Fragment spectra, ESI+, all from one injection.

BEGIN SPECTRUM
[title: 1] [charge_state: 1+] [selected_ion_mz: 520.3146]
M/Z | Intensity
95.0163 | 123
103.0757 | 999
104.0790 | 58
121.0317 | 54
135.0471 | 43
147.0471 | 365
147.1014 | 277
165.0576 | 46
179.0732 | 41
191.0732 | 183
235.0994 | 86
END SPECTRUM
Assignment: Fragment formulas: 147.0471 C6H11O2S+, 103.0757 C5H11O2+. Best ion formula, uncertain: C22H50NO10S+. Confidence 0.85. Eluted at 2.9 min.

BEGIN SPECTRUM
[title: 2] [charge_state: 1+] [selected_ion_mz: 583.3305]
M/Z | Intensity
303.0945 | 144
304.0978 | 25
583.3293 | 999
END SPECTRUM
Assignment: Tentatively COCCOCCOCCOCCOCCOCCOCCOCCOCCOCCOCCOCCO (C25H52O13, [M+Na]+). Another ion of the same compound would help confirm this. Confidence 0.65. Eluted at 2.8 min.

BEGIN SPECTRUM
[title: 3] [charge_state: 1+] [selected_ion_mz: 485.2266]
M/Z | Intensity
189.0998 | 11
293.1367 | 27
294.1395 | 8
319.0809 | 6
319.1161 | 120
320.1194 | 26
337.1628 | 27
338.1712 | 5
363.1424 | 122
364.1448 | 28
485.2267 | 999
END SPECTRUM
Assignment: Peaks explained: 363.1424 C18H20N4NaO3+, 337.1628 C17H22N4NaO2+. Likely formula C25H30N6O3 ([M+Na]+, ion C25H30N6NaO3+). Confidence 0.79. Eluted at 2.8 min.

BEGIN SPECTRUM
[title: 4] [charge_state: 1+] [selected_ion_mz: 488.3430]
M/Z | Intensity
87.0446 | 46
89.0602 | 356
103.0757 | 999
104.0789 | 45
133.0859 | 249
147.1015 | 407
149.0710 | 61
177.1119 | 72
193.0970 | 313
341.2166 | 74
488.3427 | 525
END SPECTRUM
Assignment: Composition C22H50NO10+; not identified further. This scan alone may not settle the call. Confidence 0.97. Eluted at 2.9 min.

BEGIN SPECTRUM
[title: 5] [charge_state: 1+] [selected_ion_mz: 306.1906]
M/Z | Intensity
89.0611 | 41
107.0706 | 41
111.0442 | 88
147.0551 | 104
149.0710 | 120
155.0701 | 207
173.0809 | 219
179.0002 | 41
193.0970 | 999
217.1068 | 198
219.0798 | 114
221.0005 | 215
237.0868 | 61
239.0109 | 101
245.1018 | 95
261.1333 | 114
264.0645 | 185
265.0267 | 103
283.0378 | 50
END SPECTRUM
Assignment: Precursor loses C2H7N to 261.1333. Best ion formula, uncertain: C14H28NO6+. This scan alone may not settle the call. Confidence 0.74. Eluted at 2.8 min.

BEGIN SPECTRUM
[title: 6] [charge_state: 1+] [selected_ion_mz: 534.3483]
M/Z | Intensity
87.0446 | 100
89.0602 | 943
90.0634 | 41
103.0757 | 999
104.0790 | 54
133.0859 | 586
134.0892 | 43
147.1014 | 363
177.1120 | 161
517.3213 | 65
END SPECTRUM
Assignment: Main product ions: 517.3213 C23H49O12+, 177.1120 C8H17O4+, 147.1014 C7H15O3+, 103.0757 C5H11O2+, 89.0602 C4H9O2+, 87.0446 C4H7O2+. [M+NH4]+ of C23H48O12, probably COCCOCCOCCOCCOCCOCCOCCOCCOCCOCCOCCO. Likely class: Organooxygen compounds. Confidence 0.77. Eluted at 2.7 min.
Structure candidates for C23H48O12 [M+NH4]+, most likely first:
  COCCOCCOCCOCCOCCOCCOCCOCCOCCOCCOCCO: 77%
  not listed: 23%

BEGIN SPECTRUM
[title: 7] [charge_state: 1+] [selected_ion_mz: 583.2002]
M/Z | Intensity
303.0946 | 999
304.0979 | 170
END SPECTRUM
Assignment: Ranked ion formulas (unconfirmed): C22H35N2O16+ (score 0.14, explains 100%). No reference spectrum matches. Eluted at 2.8 min.

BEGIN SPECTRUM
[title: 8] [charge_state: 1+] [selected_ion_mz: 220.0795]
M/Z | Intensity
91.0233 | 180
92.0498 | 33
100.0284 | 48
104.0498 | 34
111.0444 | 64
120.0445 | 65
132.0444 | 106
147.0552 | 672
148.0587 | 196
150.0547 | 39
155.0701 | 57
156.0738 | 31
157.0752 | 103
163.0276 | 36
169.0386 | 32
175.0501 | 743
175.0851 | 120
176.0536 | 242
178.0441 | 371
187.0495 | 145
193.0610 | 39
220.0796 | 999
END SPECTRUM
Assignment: Composition C11H11N2O3+; not identified further. What was isolated is the M+1 isotope of that ion. Confidence 0.95. Eluted at 2.8 min.

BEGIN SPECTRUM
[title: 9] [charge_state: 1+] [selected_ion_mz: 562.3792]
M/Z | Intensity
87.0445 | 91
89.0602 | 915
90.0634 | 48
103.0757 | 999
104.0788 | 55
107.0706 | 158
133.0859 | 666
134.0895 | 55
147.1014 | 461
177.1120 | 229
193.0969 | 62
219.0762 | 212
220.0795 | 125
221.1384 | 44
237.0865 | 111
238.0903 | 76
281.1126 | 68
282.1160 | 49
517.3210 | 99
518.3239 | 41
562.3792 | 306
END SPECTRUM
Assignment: Assigned ions: 103.0757 C5H11O2+, 89.0602 C4H9O2+. Best ion formula, uncertain: C25H56NO12+. Confidence 0.70. Eluted at 2.7 min.

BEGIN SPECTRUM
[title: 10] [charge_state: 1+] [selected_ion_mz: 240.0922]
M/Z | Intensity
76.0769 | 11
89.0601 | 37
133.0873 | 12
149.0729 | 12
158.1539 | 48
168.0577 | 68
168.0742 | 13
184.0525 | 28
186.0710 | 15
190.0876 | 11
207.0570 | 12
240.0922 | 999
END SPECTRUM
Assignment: Fragments with one fitting formula: 89.0601 C4H9O2+, 76.0769 C3H10NO+. Commonly read as 89.0601 (polyethylene glycol unit), though other structures fit. No confident formula. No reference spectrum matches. Eluted at 2.9 min.

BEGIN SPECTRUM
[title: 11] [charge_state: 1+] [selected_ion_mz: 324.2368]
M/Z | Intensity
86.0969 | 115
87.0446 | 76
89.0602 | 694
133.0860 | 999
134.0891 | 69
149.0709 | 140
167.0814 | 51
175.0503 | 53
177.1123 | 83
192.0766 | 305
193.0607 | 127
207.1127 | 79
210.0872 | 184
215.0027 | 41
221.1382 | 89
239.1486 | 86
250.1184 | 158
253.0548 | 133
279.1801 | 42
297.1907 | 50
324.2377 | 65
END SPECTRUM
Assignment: Best ion formula, uncertain: C15H34NO6+. Another ion of the same compound would help confirm this. Confidence 0.51. Eluted at 2.7 min.

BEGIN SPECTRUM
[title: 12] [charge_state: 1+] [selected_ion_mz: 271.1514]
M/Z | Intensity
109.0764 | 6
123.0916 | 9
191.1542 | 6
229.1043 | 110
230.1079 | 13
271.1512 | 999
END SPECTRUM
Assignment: Precursor loses C3H6 to 229.1043. Likely formula C12H24O5 ([M+Na]+, ion C12H24NaO5+). Another ion of the same compound would help confirm this. Confidence 0.83. Eluted at 2.8 min.

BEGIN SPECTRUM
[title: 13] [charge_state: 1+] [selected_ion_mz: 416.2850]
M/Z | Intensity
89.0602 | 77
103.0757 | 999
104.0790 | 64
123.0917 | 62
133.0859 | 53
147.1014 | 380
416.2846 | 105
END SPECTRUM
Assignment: Fragments: 147.1014 C7H15O3+, 103.0757 C5H11O2+, 89.0602 C4H9O2+. [M+NH4]+ of C18H38O9, probably COCCOCCOCCOCCOCCOCCOCCOCCOC. Confidence 0.79. Eluted at 2.8 min.
Structure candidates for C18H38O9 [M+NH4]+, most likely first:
  COCCOCCOCCOCCOCCOCCOCCOCCOC: 79%
  not listed: 21%

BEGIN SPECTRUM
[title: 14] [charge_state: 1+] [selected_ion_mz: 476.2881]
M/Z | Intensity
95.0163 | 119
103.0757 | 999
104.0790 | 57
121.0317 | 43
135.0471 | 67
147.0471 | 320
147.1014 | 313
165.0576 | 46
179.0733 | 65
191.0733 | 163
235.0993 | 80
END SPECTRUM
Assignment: Fragments: 147.1014 C7H15O3+, 147.0471 C6H11O2S+, 103.0757 C5H11O2+. Best ion formula, uncertain: C20H46NO9S+. Confidence 0.69. Eluted at 2.8 min.

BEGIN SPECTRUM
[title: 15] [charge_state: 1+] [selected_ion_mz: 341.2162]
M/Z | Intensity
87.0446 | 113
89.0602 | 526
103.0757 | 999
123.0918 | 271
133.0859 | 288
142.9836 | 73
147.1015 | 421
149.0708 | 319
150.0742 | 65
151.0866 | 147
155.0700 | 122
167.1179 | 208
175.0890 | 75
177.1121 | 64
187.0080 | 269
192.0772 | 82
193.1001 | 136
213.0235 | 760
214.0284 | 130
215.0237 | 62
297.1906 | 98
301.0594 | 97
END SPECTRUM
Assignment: Fragments: 147.1015 C7H15O3+, 103.0757 C5H11O2+, 89.0602 C4H9O2+, 87.0446 C4H7O2+. Likely formula C15H32O8 ([M+H]+, ion C15H33O8+). Likely class: Organooxygen compounds. Confidence 0.80. Eluted at 2.7 min.
Structure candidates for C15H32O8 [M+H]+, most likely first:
  CC(O)COCCOCCOCCOCCOCCOCCO: 8%
  OCCCOCCOCCOCCOCCOCCOCCO: 5%
  COCCOCCOCCOCCOCCOCCOCCO: 4%
  not listed: 83%

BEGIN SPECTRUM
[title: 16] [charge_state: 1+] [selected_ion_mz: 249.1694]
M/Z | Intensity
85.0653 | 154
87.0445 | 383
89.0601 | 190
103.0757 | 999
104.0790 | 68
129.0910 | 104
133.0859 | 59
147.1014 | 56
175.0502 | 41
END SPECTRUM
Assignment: Fragment formulas: 103.0757 C5H11O2+, 87.0445 C4H7O2+. Likely formula C12H24O5 ([M+H]+, ion C12H25O5+). Confidence 0.89. Eluted at 2.8 min.

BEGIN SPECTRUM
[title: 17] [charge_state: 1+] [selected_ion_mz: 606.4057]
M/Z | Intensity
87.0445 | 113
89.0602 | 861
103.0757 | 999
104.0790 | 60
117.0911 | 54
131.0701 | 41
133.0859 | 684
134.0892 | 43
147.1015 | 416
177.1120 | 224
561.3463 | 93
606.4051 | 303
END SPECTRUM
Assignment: Assigned ions: 103.0757 C5H11O2+, 89.0602 C4H9O2+. Likely formula C27H56O13 ([M+NH4]+, ion C27H60NO13+). Confidence 0.73. Eluted at 2.9 min.
Structure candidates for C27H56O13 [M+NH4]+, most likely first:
  CCOCCOCCOCCOCCOCCOCCOCCOCCOCCOCCOCCOCCOC: 40%
  CCCOCCOCCOCCOCCOCCOCCOCCOCCOCCOCCOCCOCCO: 6%
  not listed: 54%

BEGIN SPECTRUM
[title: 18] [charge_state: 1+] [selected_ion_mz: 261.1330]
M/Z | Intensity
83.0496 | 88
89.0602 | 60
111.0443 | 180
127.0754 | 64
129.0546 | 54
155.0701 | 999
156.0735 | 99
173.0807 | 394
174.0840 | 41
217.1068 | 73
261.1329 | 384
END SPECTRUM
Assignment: Likely magnesium adduct ion: MgC12H19N3O2+. Confidence 0.65. Eluted at 2.8 min.

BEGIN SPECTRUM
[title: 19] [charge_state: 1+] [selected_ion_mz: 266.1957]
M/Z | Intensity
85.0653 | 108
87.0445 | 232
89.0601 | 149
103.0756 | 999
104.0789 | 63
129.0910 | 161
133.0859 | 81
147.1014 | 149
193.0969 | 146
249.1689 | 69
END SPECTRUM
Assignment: Assigned ions: 103.0756 C5H11O2+, 87.0445 C4H7O2+. Best ion formula, uncertain: C12H28NO5+. Confidence 0.55. Eluted at 2.8 min.
Structure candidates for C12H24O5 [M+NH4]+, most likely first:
  3-[2-[2-[2-(2-methoxyethoxy)ethoxy]ethoxy]ethoxy]prop-1-ene, C=CCOCCOCCOCCOCCOC: 28%
  not listed: 72%

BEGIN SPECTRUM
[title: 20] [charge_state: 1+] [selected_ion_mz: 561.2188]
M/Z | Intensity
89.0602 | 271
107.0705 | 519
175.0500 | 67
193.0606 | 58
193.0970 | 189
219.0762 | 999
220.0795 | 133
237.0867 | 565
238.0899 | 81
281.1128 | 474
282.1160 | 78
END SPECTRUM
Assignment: Fragments with one fitting formula: 107.0705 C4H11O3+, 89.0602 C4H9O2+. Commonly read as 89.0602 (polyethylene glycol unit), though other structures fit. No confident formula. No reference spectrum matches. Eluted at 2.8 min.

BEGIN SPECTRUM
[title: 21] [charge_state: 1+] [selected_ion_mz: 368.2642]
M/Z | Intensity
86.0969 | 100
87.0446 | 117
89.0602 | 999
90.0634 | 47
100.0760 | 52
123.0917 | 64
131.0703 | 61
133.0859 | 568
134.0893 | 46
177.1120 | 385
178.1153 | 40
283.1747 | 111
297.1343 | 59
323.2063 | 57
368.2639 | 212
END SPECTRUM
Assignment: Best ion formula, uncertain: C17H38NO7+. Another ion of the same compound would help confirm this. Confidence 0.65. Eluted at 2.9 min.

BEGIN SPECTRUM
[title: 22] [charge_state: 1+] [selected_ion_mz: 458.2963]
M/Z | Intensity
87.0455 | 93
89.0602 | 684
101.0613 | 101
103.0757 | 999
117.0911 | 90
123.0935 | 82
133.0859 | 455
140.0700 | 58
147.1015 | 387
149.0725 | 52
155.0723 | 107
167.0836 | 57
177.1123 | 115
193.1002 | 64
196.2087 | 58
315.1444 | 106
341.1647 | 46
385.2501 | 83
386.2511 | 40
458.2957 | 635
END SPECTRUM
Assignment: Fragments: 177.1123 C8H17O4+, 147.1015 C7H15O3+, 103.0757 C5H11O2+, 101.0613 C5H9O2+, 89.0602 C4H9O2+, 87.0455 C4H7O2+. Likely formula C20H40O10 ([M+NH4]+, ion C20H44NO10+). Confidence 0.72. Eluted at 2.8 min.
Structure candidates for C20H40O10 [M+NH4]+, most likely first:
  CCOC(=O)CCOCCOCCOCCOCCOCCOCCOCCOC: 5%
  COCCOCCOCCOCCOCCOCCOCCOCCOCC1CO1: 5%
  not listed: 90%

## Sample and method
Sample origin: Homo sapiens
Instrument: Q Exactive
Preparation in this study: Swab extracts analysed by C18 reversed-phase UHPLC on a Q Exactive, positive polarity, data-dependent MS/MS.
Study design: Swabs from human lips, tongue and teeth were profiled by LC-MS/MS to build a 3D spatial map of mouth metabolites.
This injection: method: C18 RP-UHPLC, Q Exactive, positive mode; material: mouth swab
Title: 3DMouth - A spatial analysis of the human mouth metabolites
